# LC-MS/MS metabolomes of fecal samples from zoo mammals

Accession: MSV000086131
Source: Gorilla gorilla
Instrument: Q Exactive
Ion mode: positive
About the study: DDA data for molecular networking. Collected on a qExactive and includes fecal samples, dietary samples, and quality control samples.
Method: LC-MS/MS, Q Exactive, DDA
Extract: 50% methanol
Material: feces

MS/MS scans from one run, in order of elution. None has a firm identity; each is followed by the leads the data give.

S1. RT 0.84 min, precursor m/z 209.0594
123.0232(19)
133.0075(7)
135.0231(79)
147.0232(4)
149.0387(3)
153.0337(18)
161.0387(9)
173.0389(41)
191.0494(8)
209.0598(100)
Probably not a sample metabolite as such: calcium adduct ion, CaC8H13N2O2+. This scan alone may not settle the call. Confidence 0.69.

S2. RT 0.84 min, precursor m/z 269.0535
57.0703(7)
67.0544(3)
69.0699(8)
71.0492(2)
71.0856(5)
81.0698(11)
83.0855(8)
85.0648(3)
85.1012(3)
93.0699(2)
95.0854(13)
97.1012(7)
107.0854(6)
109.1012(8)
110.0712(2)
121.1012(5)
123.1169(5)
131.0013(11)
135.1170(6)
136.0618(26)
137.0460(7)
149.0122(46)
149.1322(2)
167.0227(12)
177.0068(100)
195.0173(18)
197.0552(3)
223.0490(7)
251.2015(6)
Reads as metal adduct ion. This scan alone may not settle the call. Confidence 0.75.

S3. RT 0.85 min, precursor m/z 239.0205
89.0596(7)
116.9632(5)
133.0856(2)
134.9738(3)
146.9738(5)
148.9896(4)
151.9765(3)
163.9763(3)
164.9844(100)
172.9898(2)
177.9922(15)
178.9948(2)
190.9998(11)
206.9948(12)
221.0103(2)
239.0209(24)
Probably not a sample metabolite as such: iron adduct ion, FeC6H15O6+. Confidence 0.93.

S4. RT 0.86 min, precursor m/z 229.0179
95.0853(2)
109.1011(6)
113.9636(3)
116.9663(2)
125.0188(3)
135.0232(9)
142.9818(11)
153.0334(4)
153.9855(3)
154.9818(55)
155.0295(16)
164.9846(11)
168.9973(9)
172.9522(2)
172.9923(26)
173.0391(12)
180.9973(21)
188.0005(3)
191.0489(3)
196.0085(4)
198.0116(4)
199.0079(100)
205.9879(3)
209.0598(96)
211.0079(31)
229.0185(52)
Neutral losses: H2O to 211.0079, CH2O to 199.0079. No formula scored well. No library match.

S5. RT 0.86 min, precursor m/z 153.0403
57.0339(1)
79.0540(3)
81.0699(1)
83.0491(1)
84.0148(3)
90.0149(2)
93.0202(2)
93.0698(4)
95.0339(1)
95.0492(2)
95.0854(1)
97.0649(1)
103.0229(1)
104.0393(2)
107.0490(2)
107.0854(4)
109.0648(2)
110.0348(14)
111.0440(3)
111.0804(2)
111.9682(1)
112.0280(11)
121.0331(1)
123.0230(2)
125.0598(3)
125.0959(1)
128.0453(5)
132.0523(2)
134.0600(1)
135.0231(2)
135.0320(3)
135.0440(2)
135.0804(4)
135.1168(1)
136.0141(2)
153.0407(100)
Likely formula C5H4N4O2 ([M+H]+, ion C5H5N4O2+).

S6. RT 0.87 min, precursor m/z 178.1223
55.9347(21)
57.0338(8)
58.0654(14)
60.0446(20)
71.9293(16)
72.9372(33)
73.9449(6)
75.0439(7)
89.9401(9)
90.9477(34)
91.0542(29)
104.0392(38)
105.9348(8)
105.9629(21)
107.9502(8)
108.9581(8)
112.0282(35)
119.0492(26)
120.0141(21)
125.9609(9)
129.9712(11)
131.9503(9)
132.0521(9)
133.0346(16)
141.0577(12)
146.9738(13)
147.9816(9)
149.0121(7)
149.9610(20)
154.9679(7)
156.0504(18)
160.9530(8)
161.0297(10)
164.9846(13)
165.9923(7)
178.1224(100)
Composition C11H16NO+; not identified further. This scan alone may not settle the call. Much of the strong signal is not assigned to this ion.

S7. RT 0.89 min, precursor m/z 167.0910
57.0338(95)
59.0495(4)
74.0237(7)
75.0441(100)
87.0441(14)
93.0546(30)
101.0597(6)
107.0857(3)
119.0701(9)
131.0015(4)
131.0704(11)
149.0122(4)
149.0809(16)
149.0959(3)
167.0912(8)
[M+H]+ of C6H14O5, probably Diglycerol, OCC(O)COCC(O)CO. Likely class: Glycerolipids. Confidence 0.75.
Ranked candidates for C6H14O5 [M+H]+: Diglycerol, OCC(O)COCC(O)CO, p=75%; none of these, p=25%
Assigned peaks: m/z 57.0338 C3H5O+; m/z 75.0441 C3H7O2+ loss of C3H8O3; m/z 87.0441 C4H7O2+ loss of C2H8O3; m/z 93.0546 C3H9O3+ loss of C3H6O2; m/z 101.0597 C5H9O2+ loss of CH6O3; m/z 119.0701 C5H11O3+ loss of CH4O2; m/z 131.0704 C6H11O3+ loss of 2 H2O; m/z 149.0809 C6H13O4+ loss of H2O; m/z 167.0912 C6H15O5+ (precursor)

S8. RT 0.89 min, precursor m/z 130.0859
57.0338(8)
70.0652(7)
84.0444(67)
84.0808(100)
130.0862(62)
[M+H]+ of C6H11NO2; best candidate, uncertain: Pipecolic acid, O=C(O)C1CCCCN1. Likely class: Carboxylic acids and derivatives. Confidence 0.70.
Ranked candidates for C6H11NO2 [M+H]+: Pipecolic acid, O=C(O)C1CCCCN1, p=70%; none of these, p=30%
Assigned peaks: m/z 57.0338 C3H5O+ loss of C3H7NO; m/z 70.0652 C4H8N+ loss of C2H4O2; m/z 84.0444 C4H6NO+ loss of C2H6O; m/z 84.0808 C5H10N+ loss of CH2O2; m/z 130.0862 C6H12NO2+ (precursor)
